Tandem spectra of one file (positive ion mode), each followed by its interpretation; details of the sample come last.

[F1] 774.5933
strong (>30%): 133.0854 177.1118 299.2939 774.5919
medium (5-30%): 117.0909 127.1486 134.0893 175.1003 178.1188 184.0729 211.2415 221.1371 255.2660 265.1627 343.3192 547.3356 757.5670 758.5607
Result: Likely CCCCCCCCCCCCCCCOCCOCCOCCOCCOCCOCCOCCOCCOCCOCCOCCOCCO or a close isomer (C39H80O13, [M+NH4]+). Confidence 0.74. Elutes at 9.7 min.
Peak formulas, by exact mass: 117.0909: C6H13O2+ | 127.1486: C9H19+ | 211.2415: C15H31+ | 221.1371: C10H21O5+ | 255.2660: C17H35O+ | 265.1627: C12H25O6+ | 299.2939: C19H39O2+ | 343.3192: C21H43O3+ | 547.3356: C24H51O13+ | 757.5670: C39H81O13+ | 758.5607: C38H80NO13+ | 774.5919: precursor
Candidates for C39H80O13 [M+NH4]+, with the chance of each: CCCCCCCCCCCCCCCOCCOCCOCCOCCOCCOCCOCCOCCOCCOCCOCCOCCO (74%) | none of these (26%)

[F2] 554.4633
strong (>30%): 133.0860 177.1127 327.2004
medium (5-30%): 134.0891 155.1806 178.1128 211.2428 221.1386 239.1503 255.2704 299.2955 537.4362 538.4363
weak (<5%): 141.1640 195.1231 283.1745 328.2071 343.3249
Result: Tentatively CCCCCCCCCCCCCCCOCCOCCOCCOCCOCCOCCOCCO or a related isomer (C29H60O8, [M+NH4]+). Class: Organooxygen compounds. Confidence 0.55. Elutes at 9.9 min.
Peak formulas, by exact mass: 141.1640: C10H21+ | 155.1806: C11H23+ | 195.1231: C8H19O5+ | 211.2428: C15H31+ | 239.1503: C10H23O6+ | 255.2704: C17H35O+ | 283.1745: C12H27O7+ | 299.2955: C19H39O2+ | 327.2004: C14H31O8+ | 537.4362: C29H61O8+ | 538.4363: C28H60NO8+
Candidates for C29H60O8 [M+NH4]+, with the chance of each: CCCCCCCCCCCCCCCOCCOCCOCCOCCOCCOCCOCCO (55%) | none of these (45%)

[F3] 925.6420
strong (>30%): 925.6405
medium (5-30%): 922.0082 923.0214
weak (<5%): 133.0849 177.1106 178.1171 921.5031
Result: Best ion formula, uncertain: C46H94NaO16+. This ion alone may not settle the call. Elutes at 10.1 min.

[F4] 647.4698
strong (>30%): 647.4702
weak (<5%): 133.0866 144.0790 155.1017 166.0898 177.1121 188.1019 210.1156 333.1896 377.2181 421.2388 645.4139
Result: Ion C33H68NaO10+, likely [M+Na]+ of C33H68O10; structure open. Confidence 0.75. Elutes at 9.8 min.
Peak formulas, by exact mass: 377.2181: C16H34NaO8+ | 421.2388: C18H38NaO9+ | 647.4702: precursor
Candidates for C33H68O10 [M+Na]+, with the chance of each: CCCCCCCCCCCCCCCOCCOCCOCCOCCOCCOCCOCCOCCOCCO (39%) | CCCCCCCCCCCCCOCCOCCOCCOCCOCCOCCOCCOCCOCCOCC (12%) | CCCCCCCCCCCCOCC(C)OCC(C)OCC(C)OCCOCCOCCOCCOCCOCCO (5%) | none of these (44%)

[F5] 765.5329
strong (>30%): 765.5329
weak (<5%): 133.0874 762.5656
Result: Best ion formula, uncertain: C38H78NaO13+. This ion alone may not settle the call. Confidence 0.72. Elutes at 9.3 min.

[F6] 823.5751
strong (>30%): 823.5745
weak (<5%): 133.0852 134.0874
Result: Ion C41H84NaO14+, likely [M+Na]+ of C41H84O14; structure open. This ion alone may not settle the call. Confidence 0.84. Elutes at 9.7 min.

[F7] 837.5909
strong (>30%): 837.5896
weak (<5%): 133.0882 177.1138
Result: Ion C42H86NaO14+, likely [M+Na]+ of C42H86O14; structure open. This ion alone may not settle the call. Confidence 0.76. Elutes at 10.1 min.

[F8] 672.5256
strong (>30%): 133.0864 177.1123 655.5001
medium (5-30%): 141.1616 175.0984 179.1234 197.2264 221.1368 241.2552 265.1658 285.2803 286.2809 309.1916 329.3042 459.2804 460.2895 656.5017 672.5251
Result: Tentatively CCCCCCCCCCCCCCOCCOCCOCCOCCOCCOCCOCCOCCOCCOCCO or a related isomer (C34H70O11, [M+NH4]+). Class: Organooxygen compounds. Confidence 0.51. Elutes at 9.3 min.
Peak formulas, by exact mass: 197.2264: C14H29+ | 221.1368: C10H21O5+ | 241.2552: C16H33O+ | 265.1658: C12H25O6+ | 285.2803: C18H37O2+ | 309.1916: C14H29O7+ | 329.3042: C20H41O3+ | 459.2804: C20H43O11+ | 655.5001: C34H71O11+ | 656.5017: C33H70NO11+ | 672.5251: precursor
Candidates for C34H70O11 [M+NH4]+, with the chance of each: CCCCCCCCCCCCCCOCCOCCOCCOCCOCCOCCOCCOCCOCCOCCO (51%) | none of these (49%)

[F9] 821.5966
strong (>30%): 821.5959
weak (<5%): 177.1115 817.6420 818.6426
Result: Best ion formula, uncertain: C42H86NaO13+. A better scan would help confirm this. Elutes at 11.1 min.

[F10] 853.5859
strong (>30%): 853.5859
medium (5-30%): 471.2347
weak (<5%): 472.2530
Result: Ion formula C42H86NaO15+; adduct and structure open. This ion alone may not settle the call. Elutes at 9.2 min.

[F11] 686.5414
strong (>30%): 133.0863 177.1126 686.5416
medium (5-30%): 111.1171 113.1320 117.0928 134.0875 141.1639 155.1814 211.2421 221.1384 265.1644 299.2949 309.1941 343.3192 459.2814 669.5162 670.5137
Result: Ion C35H76NO11+, likely [M+NH4]+ of C35H72O11; structure open. Confidence 0.90. Elutes at 9.8 min.
Peak formulas, by exact mass: 111.1171: C8H15+ | 113.1320: C8H17+ | 117.0928: C6H13O2+ | 141.1639: C10H21+ | 211.2421: C15H31+ | 221.1384: C10H21O5+ | 265.1644: C12H25O6+ | 299.2949: C19H39O2+ | 343.3192: C21H43O3+ | 459.2814: C20H43O11+ | 669.5162: C35H73O11+ | 670.5137: C34H72NO11+ | 686.5416: precursor
Candidates for C35H72O11 [M+NH4]+, with the chance of each: CCCCCCCCCCCCCCCOCCOCCOCCOCCOCCOCCOCCOCCOCCOCCO (52%) | none of these (48%)

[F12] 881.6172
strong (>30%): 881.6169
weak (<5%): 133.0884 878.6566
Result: Best ion formula, uncertain: C44H90NaO15+. This ion alone may not settle the call. Elutes at 10.1 min.

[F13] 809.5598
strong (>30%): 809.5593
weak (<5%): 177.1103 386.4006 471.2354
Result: Ion formula C40H82NaO14+; adduct and structure open. This ion alone may not settle the call. Elutes at 9.2 min.

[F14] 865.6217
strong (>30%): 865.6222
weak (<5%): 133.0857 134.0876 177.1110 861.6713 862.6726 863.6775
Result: Best ion formula, uncertain: C44H90NaO14+. This ion alone may not settle the call. Elutes at 11.0 min.

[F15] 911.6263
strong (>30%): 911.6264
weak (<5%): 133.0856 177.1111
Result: Ion C45H92NaO16+, likely [M+Na]+ of C45H92O16; structure open. This ion alone may not settle the call. Confidence 0.84. Elutes at 9.6 min.

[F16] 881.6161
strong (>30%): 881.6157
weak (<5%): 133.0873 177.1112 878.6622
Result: Tentatively CCCCCCCCCCCCCCCCOCCOCCOCCOCCOCCOCCOCCOCCOCCOCCOCCOCCOCCOCCO or a related isomer (C44H90O15, [M+Na]+). This ion alone may not settle the call. Confidence 0.51. Elutes at 10.1 min.

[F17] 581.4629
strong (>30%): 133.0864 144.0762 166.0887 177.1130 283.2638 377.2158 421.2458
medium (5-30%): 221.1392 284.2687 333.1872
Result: Best ion formula, uncertain: C31H65O9+. Confidence 0.69. Elutes at 9.9 min.
Peak formulas, by exact mass: 283.2638: C18H35O2+
Candidates for C31H64O9 [M+H]+, with the chance of each: CCCCCCCCCCCCCCCOCCOCCOCCOCCOCCOCCOCCOCCO (49%) | none of these (51%)

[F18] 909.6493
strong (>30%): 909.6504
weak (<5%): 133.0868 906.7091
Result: Ion C46H94NaO15+, likely [M+Na]+ of C46H94O15; structure open. This ion alone may not settle the call. Confidence 0.73. Elutes at 11.0 min.

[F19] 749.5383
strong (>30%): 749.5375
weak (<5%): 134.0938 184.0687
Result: Best ion formula, uncertain: C38H78NaO12+. This ion alone may not settle the call. Confidence 0.83. Elutes at 10.2 min.

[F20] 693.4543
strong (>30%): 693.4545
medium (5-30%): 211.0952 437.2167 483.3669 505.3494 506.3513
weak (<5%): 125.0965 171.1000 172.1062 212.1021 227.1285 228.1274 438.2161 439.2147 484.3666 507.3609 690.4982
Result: Best ion formula, uncertain: C37H66NaO10+. Elutes at 10.8 min.
Peak formulas, by exact mass: 125.0965: C8H13O+ | 227.1285: C12H19O4+ | 437.2167: C21H34NaO8+ | 507.3609: C28H52NaO6+ | 693.4545: precursor

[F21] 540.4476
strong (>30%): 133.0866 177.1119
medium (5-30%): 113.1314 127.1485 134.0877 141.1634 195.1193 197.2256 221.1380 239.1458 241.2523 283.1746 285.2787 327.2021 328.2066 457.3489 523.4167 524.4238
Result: Ion C28H62NO8+, likely [M+NH4]+ of C28H58O8; structure open. A better scan would help confirm this. Confidence 0.83. Elutes at 9.5 min.
Peak formulas, by exact mass: 113.1314: C8H17+ | 127.1485: C9H19+ | 141.1634: C10H21+ | 197.2256: C14H29+ | 241.2523: C16H33O+ | 283.1746: C12H27O7+ | 285.2787: C18H37O2+ | 327.2021: C14H31O8+ | 523.4167: C28H59O8+
Candidates for C28H58O8 [M+NH4]+, with the chance of each: CCCCCCCCCCCCCCOCCOCCOCCOCCOCCOCCOCCO (36%) | none of these (64%)

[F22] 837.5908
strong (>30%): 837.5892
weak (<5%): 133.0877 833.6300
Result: Ion C42H86NaO14+, likely [M+Na]+ of C42H86O14; structure open. This ion alone may not settle the call. Confidence 0.76. Elutes at 10.2 min.

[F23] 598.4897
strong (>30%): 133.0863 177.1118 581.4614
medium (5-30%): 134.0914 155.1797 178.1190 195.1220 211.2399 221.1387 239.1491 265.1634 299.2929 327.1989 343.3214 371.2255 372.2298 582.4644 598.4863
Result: Tentatively CCCCCCCCCCCCCCCOCCOCCOCCOCCOCCOCCOCCOCCO or a related isomer (C31H64O9, [M+NH4]+). Class: Organooxygen compounds. Confidence 0.51. Elutes at 9.9 min.
Peak formulas, by exact mass: 155.1797: C11H23+ | 195.1220: C8H19O5+ | 211.2399: C15H31+ | 239.1491: C10H23O6+ | 265.1634: C12H25O6+ | 299.2929: C19H39O2+ | 371.2255: C16H35O9+ | 581.4614: C31H65O9+ | 598.4863: precursor
Candidates for C31H64O9 [M+NH4]+, with the chance of each: CCCCCCCCCCCCCCCOCCOCCOCCOCCOCCOCCOCCOCCO (41%) | none of these (59%)

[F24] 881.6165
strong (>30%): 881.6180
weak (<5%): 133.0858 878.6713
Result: Tentatively CCCCCCCCCCCCCCCCOCCOCCOCCOCCOCCOCCOCCOCCOCCOCCOCCOCCOCCOCCO or a related isomer (C44H90O15, [M+Na]+). This ion alone may not settle the call. Confidence 0.51. Elutes at 10.1 min.

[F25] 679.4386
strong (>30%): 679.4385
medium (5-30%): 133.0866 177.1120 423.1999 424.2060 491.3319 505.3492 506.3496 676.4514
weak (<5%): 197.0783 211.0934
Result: Best ion formula, uncertain: C36H64NaO10+. Elutes at 10.7 min.
Peak formulas, by exact mass: 197.0783: C8H14NaO4+ | 211.0934: C9H16NaO4+ | 423.1999: C20H32NaO8+ | 679.4385: precursor

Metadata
Study organism: Homo sapiens
Acquired on: maXis
Preparation in this study: Dust extracts analysed by reversed-phase LC on a Bruker maXis QTOF, positive mode data-dependent MS/MS, m/z 50-2000, 16 min gradient.
Material: child mattress dust
Health: no asthma
Data set: Mattress Dust
